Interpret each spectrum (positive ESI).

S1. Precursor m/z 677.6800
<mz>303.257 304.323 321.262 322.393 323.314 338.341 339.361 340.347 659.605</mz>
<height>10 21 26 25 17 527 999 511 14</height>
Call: Best ion formula, uncertain: C44H87N2O2+. The selected precursor is its M+2 isotope peak. tR 835 s.

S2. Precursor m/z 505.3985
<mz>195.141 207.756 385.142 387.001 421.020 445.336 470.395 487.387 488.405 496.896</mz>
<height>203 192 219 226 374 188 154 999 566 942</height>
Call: Best ion formula, uncertain: C30H53N2O4+. Some main peaks are unassigned, so the spectrum may be mixed. tR 918 s.

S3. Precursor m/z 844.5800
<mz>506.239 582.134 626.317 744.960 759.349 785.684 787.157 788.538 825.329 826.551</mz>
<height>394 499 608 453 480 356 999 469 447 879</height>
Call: Best ion formula, uncertain: C49H83NO8P+. This scan alone may not settle the call. Some main peaks are unassigned, so the spectrum may be mixed. tR 865 s.

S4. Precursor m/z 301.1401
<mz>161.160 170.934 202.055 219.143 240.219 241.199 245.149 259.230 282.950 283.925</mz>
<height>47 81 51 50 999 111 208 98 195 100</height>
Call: Best ion formula, uncertain: C16H22NaO4+. This scan alone may not settle the call. tR 863 s.

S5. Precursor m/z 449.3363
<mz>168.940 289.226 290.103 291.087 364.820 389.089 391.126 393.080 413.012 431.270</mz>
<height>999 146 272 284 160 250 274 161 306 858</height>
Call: Best ion formula, uncertain: C26H45N2O4+. This scan alone may not settle the call. Some main peaks are unassigned, so the spectrum may be mixed. tR 771 s.

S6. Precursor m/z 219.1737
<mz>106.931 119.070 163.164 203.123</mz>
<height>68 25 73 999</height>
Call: Best ion formula, uncertain: C15H23O+. This scan alone may not settle the call. Some main peaks are unassigned, so the spectrum may be mixed. tR 864 s.

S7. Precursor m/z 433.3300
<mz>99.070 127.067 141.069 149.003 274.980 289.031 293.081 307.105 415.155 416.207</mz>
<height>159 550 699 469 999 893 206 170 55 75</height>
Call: Best ion formula, uncertain: C27H45O4+. This scan alone may not settle the call. Some main peaks are unassigned, so the spectrum may be mixed. tR 916 s.

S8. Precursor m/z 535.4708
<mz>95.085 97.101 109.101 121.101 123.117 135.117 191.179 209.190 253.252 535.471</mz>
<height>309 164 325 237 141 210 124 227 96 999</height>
<ann>"C7H11+" "C7H13+" "C8H13+" "C9H13+" "C9H15+" "C10H15+" "C14H23+" "C14H25O+" "C17H33O+" "C34H63O4+ precursor"</ann>
Call: Best ion formula, uncertain: C34H63O4+. tR 827 s.

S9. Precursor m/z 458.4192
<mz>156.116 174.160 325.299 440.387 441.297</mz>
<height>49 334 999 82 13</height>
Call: Best ion formula, uncertain: C27H56NO4+. This scan alone may not settle the call. tR 896 s.

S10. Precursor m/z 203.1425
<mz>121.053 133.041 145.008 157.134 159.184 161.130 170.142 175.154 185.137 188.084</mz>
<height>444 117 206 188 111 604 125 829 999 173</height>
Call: Best ion formula, uncertain: C14H19O+. Some main peaks are unassigned, so the spectrum may be mixed. tR 867 s.

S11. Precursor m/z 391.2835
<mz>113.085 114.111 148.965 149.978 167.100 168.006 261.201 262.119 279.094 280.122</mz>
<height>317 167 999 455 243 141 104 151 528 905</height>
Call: Best ion formula, uncertain: C24H39O4+. This scan alone may not settle the call. Some main peaks are unassigned, so the spectrum may be mixed. tR 768 s.

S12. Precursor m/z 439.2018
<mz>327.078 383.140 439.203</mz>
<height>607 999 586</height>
<ann>"C18H16O4P+" "C22H24O4P+ (loss of C4H8)" "C26H32O4P+ precursor"</ann>
Call: C26H32O4P+; most likely C26H31O4P as [M+H]+. No structure assigned. tR 906 s.
Chance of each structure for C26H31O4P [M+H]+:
  bis(4-tert-butylphenyl) phenyl phosphate, CC(C)(C)c1ccc(OP(=O)(Oc2ccccc2)Oc2ccc(C(C)(C)C)cc2)cc1: 0.30
  bis(2-tert-butylphenyl) phenyl phosphate, CC(C)(C)c1ccccc1OP(=O)(Oc1ccccc1)Oc1ccccc1C(C)(C)C: 0.12
  (2,4-ditert-butylphenyl) diphenyl phosphate, CC(C)(C)c1ccc(OP(=O)(Oc2ccccc2)Oc2ccccc2)c(C(C)(C)C)c1: 0.03
  something else: 0.55

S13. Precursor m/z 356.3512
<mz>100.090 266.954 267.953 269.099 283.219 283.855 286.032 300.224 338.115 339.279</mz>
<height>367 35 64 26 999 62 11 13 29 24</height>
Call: Ion formula C22H46NO2+; adduct and structure open. This scan alone may not settle the call. tR 829 s.

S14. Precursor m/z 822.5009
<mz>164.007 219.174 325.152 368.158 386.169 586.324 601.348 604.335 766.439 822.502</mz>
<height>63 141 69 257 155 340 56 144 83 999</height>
<ann>"C4H3N3NaO3+" "" "" "" "" "" "" "" "C44H61N3NaO7+ (loss of C4H8)" "C48H69N3NaO7+ precursor"</ann>
Call: C48H69N3NaO7+; most likely C48H69N3O7 as [M+Na]+. No structure assigned. tR 825 s.
Chance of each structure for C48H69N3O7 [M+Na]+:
  CC(C)(C)c1cc(Cn2c(=O)n(Cc3cc(C(C)(C)C)c(O)c(C(C)(C)C)c3)c(=O)n(Cc3cc(C(C)(C)C)c(O)c(C(C)(C)CO)c3)c2=O)cc(C(C)(C)C)c1O (in silico): 0.07
  CC(C)(C)c1cc(Cn2c(=O)n(Cc3cc(C(C)(C)C)c(O)c(C(C)(C)C)c3)c(=O)n(C(O)c3cc(C(C)(C)C)c(O)c(C(C)(C)C)c3)c2=O)cc(C(C)(C)C)c1O (in silico): 0.04
  CC(C)(C)c1cc(Cn2c(=O)n(Cc3cc(C(C)(C)C)c(O)c(C(C)(C)C)c3)c(=O)n(Cc3cc(C(C)(C)C)c(O)c(C(C)(C)C)c3O)c2=O)cc(C(C)(C)C)c1O (in silico): 0.04
  something else: 0.85

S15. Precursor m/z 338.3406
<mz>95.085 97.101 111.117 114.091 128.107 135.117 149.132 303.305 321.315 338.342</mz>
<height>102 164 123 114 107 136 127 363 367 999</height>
<ann>"C7H11+" "C7H13+" "C8H15+" "C6H12NO+" "C7H14NO+" "C10H15+" "C11H17+" "C22H39+ (loss of H2O + NH3)" "C22H41O+ (loss of NH3)" "C22H44NO+ precursor"</ann>
Call: Best ion formula, uncertain: C22H44NO+. tR 836 s.

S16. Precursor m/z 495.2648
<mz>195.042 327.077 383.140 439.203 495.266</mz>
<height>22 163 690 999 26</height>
<ann>"" "C18H16O4P+" "C22H24O4P+" "C26H32O4P+ (loss of C4H8)" "C30H40O4P+ precursor"</ann>
Call: [M+H]+ of C30H39O4P; best candidate, uncertain: tris(4-tert-butylphenyl) phosphate, CC(C)(C)c1ccc(OP(=O)(Oc2ccc(C(C)(C)C)cc2)Oc2ccc(C(C)(C)C)cc2)cc1. tR 909 s.
Chance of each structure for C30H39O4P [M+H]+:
  tris(4-tert-butylphenyl) phosphate, CC(C)(C)c1ccc(OP(=O)(Oc2ccc(C(C)(C)C)cc2)Oc2ccc(C(C)(C)C)cc2)cc1: 0.53
  Tris(tert-butylphenyl) phosphate, CC(C)(C)c1ccccc1OP(=O)(Oc1ccccc1C(C)(C)C)Oc1ccccc1C(C)(C)C: 0.09
  tris[4-(2-methylpropyl)phenyl] phosphate, CC(C)Cc1ccc(OP(=O)(Oc2ccc(CC(C)C)cc2)Oc2ccc(CC(C)C)cc2)cc1: 0.06
  something else: 0.32

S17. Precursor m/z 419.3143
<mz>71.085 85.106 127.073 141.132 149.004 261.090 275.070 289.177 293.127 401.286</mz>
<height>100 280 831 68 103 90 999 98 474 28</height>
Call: Ion formula C26H43O4+; adduct and structure open. This scan alone may not settle the call. Some main peaks are unassigned, so the spectrum may be mixed. tR 807 s.

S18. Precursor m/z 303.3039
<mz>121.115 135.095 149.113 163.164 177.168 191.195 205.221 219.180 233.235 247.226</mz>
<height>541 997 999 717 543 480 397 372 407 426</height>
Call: Best ion formula, uncertain: C22H39+. This scan alone may not settle the call. Some main peaks are unassigned, so the spectrum may be mixed. tR 834 s.

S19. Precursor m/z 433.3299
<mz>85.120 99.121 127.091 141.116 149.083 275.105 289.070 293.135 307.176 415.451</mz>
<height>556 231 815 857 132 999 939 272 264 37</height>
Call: Best ion formula, uncertain: C27H45O4+. This scan alone may not settle the call. Some main peaks are unassigned, so the spectrum may be mixed. tR 872 s.

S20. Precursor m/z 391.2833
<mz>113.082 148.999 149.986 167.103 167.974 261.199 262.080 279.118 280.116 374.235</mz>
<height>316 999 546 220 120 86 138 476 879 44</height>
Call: Ion formula C24H39O4+; adduct and structure open. This scan alone may not settle the call. Some main peaks are unassigned, so the spectrum may be mixed. tR 900 s.

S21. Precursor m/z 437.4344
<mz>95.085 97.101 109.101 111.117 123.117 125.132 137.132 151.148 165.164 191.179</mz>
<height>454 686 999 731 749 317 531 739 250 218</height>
<ann>"C7H11+" "C7H13+" "C8H13+" "C8H15+" "C9H15+" "C9H17+" "C10H17+" "C11H19+" "C12H21+" "C14H23+"</ann>
Call: C29H57O2+; most likely C29H56O2 as [M+H]+. No structure assigned. tR 769 s.

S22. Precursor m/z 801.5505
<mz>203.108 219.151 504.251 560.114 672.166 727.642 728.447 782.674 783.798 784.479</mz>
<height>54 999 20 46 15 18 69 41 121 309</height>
<ann>"C13H15O2+" "C13H19N2O+" "" "" "" "" "" "" "" ""</ann>
Call: Best ion formula, uncertain: C48H73N4O6+. This ion alone may not settle the call. tR 880 s.

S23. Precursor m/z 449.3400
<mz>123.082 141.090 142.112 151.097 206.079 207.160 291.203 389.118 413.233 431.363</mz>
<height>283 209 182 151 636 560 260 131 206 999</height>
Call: Best ion formula, uncertain: C26H45N2O4+. This scan alone may not settle the call. Some main peaks are unassigned, so the spectrum may be mixed. tR 845 s.

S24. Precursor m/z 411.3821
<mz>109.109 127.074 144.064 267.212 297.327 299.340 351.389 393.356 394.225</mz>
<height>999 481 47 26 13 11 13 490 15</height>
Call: Ion formula C26H51O3+; adduct and structure open. This scan alone may not settle the call. Some main peaks are unassigned, so the spectrum may be mixed. tR 815 s.

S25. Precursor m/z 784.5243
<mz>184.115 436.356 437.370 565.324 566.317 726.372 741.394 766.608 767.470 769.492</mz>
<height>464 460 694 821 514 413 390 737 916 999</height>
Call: Best ion formula, uncertain: C48H70N3O6+. This ion alone may not settle the call. tR 867 s.

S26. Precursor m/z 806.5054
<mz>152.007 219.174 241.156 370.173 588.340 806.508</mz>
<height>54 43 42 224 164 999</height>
<ann>"C3H3N3NaO3+" "" "" "" "" "C48H69N3NaO6+ precursor"</ann>
Call: C48H69N3NaO6+; most likely C48H69N3O6 as [M+Na]+. No structure assigned. Likely class: Benzene and substituted derivatives. This scan alone may not settle the call. tR 864 s.
Chance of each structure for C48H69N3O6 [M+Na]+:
  Irganox 3114, CC(C)(C)c1cc(Cn2c(=O)n(Cc3cc(C(C)(C)C)c(O)c(C(C)(C)C)c3)c(=O)n(Cc3cc(C(C)(C)C)c(O)c(C(C)(C)C)c3)c2=O)cc(C(C)(C)C)c1O: 0.30
  something else: 0.70

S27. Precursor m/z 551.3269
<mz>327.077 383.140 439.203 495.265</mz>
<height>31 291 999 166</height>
<ann>"" "C22H24O4P+" "C26H32O4P+" "C30H40O4P+ (loss of C4H8)"</ann>
Call: [M+H]+ of C34H47O4P; best candidate, uncertain: bis(2,4-ditert-butylphenyl) phenyl phosphate, CC(C)(C)c1ccc(OP(=O)(Oc2ccccc2)Oc2ccc(C(C)(C)C)cc2C(C)(C)C)c(C(C)(C)C)c1. tR 905 s.
Chance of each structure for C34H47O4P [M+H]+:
  bis(2,4-ditert-butylphenyl) phenyl phosphate, CC(C)(C)c1ccc(OP(=O)(Oc2ccccc2)Oc2ccc(C(C)(C)C)cc2C(C)(C)C)c(C(C)(C)C)c1: 0.55
  something else: 0.45

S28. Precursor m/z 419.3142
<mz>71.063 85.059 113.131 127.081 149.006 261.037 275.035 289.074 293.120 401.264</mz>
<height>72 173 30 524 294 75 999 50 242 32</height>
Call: Best ion formula, uncertain: C26H43O4+. This scan alone may not settle the call. Some main peaks are unassigned, so the spectrum may be mixed. tR 840 s.

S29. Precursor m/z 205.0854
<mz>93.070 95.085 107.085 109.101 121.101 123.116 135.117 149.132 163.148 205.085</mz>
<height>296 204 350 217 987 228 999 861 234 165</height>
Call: Ion formula C12H13O3+; adduct and structure open. tR 834 s.

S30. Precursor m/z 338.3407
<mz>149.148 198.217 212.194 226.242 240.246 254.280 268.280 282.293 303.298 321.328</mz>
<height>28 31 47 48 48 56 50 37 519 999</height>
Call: Best ion formula, uncertain: C22H44NO+. This scan alone may not settle the call. Some main peaks are unassigned, so the spectrum may be mixed. tR 859 s.

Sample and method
Sample origin: Homo sapiens
Acquired on: LTQ Velos ETD
Clinical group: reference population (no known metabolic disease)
Material: cerebrospinal fluid
Method: lipidomics LC-MS/MS positive mode
Title: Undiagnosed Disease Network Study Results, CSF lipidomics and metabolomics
